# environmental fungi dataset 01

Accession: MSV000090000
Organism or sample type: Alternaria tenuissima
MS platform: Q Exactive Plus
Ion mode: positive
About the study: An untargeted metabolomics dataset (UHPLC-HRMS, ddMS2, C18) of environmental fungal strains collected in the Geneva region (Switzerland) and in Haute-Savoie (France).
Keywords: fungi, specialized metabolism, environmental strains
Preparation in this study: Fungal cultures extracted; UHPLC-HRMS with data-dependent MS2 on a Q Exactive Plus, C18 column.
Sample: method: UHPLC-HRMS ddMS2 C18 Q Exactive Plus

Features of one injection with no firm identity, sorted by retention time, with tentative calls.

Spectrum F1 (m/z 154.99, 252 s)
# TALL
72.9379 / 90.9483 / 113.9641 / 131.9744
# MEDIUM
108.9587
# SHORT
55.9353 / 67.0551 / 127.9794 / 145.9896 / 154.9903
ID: Likely inorganic or metal-containing ion. Estimated probability 0.80.

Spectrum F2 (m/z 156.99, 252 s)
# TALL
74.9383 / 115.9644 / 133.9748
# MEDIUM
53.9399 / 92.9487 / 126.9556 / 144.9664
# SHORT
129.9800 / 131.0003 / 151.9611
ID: Likely inorganic or metal-containing ion. Estimated probability 0.80.

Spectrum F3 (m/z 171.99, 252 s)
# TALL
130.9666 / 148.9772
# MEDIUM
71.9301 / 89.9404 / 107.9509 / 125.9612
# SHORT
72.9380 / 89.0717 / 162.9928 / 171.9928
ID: Likely inorganic or metal-containing ion. Estimated probability 0.80.

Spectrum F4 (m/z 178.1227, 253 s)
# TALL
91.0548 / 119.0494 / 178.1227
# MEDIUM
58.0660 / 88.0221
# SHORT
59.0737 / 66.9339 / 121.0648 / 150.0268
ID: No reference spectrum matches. No confident formula.

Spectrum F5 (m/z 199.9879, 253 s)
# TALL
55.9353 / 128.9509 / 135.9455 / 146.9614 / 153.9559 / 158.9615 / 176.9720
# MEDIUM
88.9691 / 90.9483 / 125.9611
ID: Likely inorganic or metal-containing ion. Estimated probability 0.80.

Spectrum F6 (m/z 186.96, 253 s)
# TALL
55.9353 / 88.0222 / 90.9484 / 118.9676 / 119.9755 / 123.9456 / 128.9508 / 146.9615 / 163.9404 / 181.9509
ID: Likely inorganic or metal-containing ion. Estimated probability 0.80.

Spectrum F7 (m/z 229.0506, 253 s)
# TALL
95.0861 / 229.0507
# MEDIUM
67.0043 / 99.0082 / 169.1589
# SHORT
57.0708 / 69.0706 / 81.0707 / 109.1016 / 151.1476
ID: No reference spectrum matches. No confident formula.

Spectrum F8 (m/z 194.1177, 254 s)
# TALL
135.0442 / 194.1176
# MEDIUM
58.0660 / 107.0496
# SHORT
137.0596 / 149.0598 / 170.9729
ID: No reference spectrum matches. No confident formula.

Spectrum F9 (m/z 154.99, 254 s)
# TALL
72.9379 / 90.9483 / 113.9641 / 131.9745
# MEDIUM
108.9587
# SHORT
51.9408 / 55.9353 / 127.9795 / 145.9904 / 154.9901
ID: Likely inorganic or metal-containing ion. Estimated probability 0.80.

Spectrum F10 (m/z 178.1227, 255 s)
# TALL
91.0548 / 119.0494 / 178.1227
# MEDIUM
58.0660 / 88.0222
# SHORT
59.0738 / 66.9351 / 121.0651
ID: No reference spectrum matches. No confident formula.

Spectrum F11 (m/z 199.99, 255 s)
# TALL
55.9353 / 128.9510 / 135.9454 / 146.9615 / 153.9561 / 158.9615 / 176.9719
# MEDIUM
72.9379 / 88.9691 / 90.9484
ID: Likely inorganic or metal-containing ion. Estimated probability 0.80.

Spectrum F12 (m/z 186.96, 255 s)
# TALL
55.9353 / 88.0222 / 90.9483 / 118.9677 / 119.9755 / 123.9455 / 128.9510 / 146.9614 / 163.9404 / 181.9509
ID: Likely inorganic or metal-containing ion. Estimated probability 0.80.

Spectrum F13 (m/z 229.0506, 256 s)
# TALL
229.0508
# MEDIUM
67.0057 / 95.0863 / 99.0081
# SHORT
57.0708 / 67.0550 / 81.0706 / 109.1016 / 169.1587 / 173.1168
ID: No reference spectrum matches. No confident formula.

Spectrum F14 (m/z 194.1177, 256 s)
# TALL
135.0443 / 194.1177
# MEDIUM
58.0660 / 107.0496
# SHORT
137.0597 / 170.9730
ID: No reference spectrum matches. No confident formula.

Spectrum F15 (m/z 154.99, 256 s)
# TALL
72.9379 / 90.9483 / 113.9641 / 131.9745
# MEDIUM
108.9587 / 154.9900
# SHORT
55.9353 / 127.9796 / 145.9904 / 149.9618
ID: Likely inorganic or metal-containing ion. Estimated probability 0.80.
